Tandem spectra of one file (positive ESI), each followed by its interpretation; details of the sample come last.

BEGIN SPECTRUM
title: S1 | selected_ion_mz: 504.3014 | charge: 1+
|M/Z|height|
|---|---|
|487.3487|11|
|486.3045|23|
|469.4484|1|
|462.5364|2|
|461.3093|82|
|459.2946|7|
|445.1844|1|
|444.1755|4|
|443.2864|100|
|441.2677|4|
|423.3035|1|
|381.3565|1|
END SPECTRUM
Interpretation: The ion is C23H48NNaO7P+. This scan alone may not settle the call. Much of the strong signal is not assigned to this ion. It comes off at 1307 s.

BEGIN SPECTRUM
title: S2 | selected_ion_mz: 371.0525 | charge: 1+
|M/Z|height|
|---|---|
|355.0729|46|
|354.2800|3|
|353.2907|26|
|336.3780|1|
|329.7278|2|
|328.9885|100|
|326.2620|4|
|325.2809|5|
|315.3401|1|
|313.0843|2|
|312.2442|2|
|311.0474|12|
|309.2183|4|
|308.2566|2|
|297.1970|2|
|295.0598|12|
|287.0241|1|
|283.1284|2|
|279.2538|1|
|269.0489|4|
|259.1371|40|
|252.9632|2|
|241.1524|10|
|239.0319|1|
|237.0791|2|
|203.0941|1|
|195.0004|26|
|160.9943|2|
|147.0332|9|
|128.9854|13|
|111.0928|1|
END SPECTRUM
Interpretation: Reads as metal adduct ion. This scan alone may not settle the call. It comes off at 1493 s.

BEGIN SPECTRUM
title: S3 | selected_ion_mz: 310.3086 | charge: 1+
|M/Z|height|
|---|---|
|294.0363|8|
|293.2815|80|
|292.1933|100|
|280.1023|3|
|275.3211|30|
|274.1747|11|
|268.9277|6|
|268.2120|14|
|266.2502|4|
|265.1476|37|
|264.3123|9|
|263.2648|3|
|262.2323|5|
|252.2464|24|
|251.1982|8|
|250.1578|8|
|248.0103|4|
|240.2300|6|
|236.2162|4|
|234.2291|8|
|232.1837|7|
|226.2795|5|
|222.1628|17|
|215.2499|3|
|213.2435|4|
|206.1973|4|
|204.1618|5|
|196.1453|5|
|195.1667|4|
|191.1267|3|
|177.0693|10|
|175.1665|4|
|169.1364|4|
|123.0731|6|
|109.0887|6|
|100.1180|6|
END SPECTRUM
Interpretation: Best ion formula, uncertain: C20H40NO+. Much of the strong signal is not assigned to this ion. It comes off at 1665 s.

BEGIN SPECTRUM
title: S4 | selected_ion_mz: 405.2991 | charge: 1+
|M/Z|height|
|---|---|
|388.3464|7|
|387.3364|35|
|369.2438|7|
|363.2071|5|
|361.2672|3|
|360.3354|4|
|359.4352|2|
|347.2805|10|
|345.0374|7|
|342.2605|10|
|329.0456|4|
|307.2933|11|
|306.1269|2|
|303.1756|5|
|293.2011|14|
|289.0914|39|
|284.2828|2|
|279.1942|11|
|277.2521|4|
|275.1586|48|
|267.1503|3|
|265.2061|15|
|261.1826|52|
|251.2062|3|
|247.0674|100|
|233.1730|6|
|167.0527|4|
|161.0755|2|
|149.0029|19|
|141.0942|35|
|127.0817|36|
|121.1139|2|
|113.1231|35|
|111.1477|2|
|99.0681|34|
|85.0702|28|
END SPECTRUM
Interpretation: Best ion formula, uncertain: C25H41O4+. This scan alone may not settle the call. Much of the strong signal is not assigned to this ion. It comes off at 1768 s.

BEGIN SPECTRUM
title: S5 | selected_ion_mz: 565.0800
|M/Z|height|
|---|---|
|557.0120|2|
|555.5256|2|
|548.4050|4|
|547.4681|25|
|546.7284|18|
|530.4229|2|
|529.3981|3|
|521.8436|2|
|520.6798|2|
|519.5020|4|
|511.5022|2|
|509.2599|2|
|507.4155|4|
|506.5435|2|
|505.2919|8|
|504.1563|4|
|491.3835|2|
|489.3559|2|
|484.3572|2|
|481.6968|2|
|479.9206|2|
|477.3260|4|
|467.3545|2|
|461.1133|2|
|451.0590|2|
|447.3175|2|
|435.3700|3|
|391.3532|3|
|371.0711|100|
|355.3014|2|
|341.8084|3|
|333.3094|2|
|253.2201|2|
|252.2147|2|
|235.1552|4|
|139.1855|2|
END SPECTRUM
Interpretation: Tentatively dTDP-D-glucose, Cc1cn(C2CC(O)C(COP(=O)(O)OP(=O)(O)OC3OC(CO)C(O)C(O)C3O)O2)c(=O)[nH]c1=O or a related isomer (C16H26N2O16P2, [M+H]+). It comes off at 1812 s.
Ranked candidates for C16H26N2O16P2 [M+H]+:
dTDP-D-glucose, Cc1cn(C2CC(O)C(COP(=O)(O)OP(=O)(O)OC3OC(CO)C(O)C(O)C3O)O2)c(=O)[nH]c1=O: 0.58
none of these: 0.42

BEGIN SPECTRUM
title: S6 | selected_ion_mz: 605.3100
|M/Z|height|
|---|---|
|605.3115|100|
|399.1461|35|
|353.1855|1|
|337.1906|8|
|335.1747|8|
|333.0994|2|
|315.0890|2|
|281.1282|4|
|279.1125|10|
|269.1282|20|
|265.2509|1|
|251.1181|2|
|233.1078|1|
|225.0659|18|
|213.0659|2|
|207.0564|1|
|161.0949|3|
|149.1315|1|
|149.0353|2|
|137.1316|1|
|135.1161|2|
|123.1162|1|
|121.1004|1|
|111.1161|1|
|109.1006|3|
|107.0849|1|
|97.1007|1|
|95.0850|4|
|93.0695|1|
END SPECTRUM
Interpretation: C33H51O6P2+; most likely C33H50O6P2 as [M+H]+. No structure assigned. Class: Benzene and substituted derivatives. It comes off at 1821 s.
Ranked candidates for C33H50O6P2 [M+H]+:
Bis (2,4-di-tert-butylphenyl) pentaerythritol diphosphite, CC(C)(C)c1ccc(OP2OCC3(CO2)COP(Oc2ccc(C(C)(C)C)cc2C(C)(C)C)OC3)c(C(C)(C)C)c1: 0.30
CC(C)Cc1ccc(OP2OCC3(CO2)COP(Oc2ccc(C(C)(C)C)cc2C(C)(C)C)OC3)c(C(C)(C)C)c1: 0.04
none of these: 0.66
Peaks:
m/z 95.0850 C7H11+
m/z 109.1006 C8H13+
m/z 121.1004 C9H13+
m/z 135.1161 C10H15+
m/z 149.0353 C5H10O3P+
m/z 161.0949 C11H13O+
m/z 213.0659 C10H14O3P+
m/z 225.0659 C11H14O3P+
m/z 269.1282 C14H22O3P+
m/z 279.1125 C15H20O3P+
m/z 281.1282 C15H22O3P+
m/z 315.0890 C14H21O4P2+
m/z 333.0994 C14H23O5P2+
m/z 335.1747 C19H28O3P+
m/z 337.1906 C19H30O3P+
m/z 399.1461 C19H29O5P2+
m/z 605.3115 precursor

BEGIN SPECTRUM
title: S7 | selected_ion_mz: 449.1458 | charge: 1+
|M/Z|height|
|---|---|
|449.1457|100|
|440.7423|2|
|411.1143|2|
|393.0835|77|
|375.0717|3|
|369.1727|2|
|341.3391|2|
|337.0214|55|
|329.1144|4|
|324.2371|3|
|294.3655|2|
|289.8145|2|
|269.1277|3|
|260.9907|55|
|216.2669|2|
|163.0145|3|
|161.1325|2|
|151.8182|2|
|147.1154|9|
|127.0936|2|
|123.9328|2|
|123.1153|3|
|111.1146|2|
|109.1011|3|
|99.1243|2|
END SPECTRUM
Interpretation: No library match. No confident formula. Precursor loses C4H8 to 393.0835. Fragments with one fitting formula: 147.1154 C11H15+. It comes off at 1868 s.

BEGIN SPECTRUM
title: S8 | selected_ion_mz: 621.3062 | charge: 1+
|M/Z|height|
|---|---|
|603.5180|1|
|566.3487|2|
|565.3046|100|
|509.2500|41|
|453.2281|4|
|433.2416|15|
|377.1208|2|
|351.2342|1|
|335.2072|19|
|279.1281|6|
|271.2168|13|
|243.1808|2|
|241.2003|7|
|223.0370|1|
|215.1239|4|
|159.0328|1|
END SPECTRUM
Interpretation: The ion is C33H51O7P2+. This scan alone may not settle the call. It comes off at 1893 s.

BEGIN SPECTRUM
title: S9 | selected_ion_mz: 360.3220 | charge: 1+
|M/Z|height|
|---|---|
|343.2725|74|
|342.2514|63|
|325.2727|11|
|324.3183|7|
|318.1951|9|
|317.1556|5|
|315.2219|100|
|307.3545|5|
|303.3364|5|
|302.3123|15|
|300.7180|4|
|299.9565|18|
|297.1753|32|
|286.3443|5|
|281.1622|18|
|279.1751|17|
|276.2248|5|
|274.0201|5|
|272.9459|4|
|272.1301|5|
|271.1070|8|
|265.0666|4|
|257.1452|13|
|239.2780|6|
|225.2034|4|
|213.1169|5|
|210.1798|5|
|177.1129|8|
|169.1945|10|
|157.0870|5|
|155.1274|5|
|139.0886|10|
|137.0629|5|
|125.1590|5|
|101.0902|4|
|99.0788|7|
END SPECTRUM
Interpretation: Best ion formula, uncertain: C22H43NNaO+. This ion alone may not settle the call. It comes off at 1948 s.

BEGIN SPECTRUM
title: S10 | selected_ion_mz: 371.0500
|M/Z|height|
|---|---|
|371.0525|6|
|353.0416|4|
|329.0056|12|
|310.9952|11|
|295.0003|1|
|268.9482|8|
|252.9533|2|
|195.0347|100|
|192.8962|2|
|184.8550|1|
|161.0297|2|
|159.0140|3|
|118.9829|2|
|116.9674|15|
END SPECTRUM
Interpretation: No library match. Ranked ion formulas (unconfirmed): C15H16FN2O4S2+, score 0.36. It comes off at 2027 s.

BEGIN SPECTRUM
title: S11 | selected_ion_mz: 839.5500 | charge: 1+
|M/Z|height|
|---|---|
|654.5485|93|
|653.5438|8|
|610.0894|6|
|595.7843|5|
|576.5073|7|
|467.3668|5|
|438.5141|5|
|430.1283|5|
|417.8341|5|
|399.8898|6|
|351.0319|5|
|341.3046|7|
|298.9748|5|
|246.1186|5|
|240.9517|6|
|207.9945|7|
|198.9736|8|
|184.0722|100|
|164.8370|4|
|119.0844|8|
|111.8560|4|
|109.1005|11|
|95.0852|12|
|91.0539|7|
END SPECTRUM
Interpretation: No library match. No confident formula. Fragments with one fitting formula: 119.0844 C9H11+, 109.1005 C8H13+, 95.0852 C7H11+, 91.0539 C7H7+. It comes off at 2313 s.

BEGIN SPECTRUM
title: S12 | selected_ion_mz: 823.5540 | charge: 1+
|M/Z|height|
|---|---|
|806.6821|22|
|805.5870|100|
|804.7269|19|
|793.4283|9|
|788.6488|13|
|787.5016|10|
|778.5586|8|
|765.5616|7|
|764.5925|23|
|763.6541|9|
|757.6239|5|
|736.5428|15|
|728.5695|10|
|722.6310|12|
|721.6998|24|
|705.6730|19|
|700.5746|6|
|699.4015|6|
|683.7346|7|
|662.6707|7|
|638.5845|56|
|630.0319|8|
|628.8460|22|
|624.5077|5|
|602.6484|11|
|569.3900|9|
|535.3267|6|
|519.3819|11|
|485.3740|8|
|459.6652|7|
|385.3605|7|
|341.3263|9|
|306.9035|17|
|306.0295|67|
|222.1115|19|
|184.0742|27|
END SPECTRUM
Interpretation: Best ion formula, uncertain: C45H80N2O9P+. It comes off at 2471 s.

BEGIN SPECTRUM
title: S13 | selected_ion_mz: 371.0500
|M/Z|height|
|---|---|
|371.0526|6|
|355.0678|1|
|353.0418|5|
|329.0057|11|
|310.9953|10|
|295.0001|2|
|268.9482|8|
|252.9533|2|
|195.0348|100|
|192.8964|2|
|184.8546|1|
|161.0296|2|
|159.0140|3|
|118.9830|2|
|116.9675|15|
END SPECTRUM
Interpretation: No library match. Ranked ion formulas (unconfirmed): C15H16FN2O4S2+, score 0.36. It comes off at 2779 s.

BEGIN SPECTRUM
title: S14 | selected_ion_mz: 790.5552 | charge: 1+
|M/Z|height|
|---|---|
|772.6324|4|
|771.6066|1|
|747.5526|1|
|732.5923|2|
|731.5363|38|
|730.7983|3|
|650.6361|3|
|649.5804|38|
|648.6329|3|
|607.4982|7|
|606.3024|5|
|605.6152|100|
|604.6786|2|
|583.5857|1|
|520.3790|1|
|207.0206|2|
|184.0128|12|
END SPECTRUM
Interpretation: Best ion formula, uncertain: C42H81NO10P+. This ion alone may not settle the call. It comes off at 2828 s.

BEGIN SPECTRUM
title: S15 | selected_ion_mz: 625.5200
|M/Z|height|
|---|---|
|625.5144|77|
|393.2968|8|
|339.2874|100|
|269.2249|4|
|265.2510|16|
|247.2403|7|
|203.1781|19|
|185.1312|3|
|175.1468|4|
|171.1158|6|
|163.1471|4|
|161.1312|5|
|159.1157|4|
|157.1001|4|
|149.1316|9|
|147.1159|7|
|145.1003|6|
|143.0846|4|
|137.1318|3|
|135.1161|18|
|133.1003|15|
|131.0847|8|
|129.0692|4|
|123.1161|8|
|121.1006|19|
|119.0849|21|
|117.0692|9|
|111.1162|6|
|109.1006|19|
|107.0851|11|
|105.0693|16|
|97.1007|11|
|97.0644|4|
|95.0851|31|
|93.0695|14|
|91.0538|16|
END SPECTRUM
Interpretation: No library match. No confident formula. Fragments with one fitting formula: 171.1158 C13H15+, 149.1316 C11H17+, 147.1159 C11H15+, 145.1003 C11H13+, 135.1161 C10H15+, 133.1003 C10H13+, 131.0847 C10H11+, 123.1161 C9H15+, 121.1006 C9H13+, 119.0849 C9H11+, 117.0692 C9H9+, 111.1162 C8H15+, 109.1006 C8H13+, 107.0851 C8H11+, 105.0693 C8H9+, 97.1007 C7H13+, 95.0851 C7H11+, 93.0695 C7H9+, 91.0538 C7H7+. Commonly read as 91.0538 (benzyl or tropylium), though other structures fit. It comes off at 3053 s.

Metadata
Organism: Mus musculus
Mass spectrometer: LTQ Orbitrap Velos
Study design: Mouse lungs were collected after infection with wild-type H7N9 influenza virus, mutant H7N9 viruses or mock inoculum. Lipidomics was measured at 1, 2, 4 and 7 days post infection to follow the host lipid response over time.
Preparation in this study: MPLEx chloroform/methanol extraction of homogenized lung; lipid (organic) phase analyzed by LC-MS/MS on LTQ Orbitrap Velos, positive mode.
Sample metadata: time: 1 days; method: lipidomics LC-MS/MS positive mode, LTQ Orbitrap Velos; material: lung
Dataset: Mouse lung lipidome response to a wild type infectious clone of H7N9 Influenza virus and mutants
Tags: omics, lipidomics, H7N9
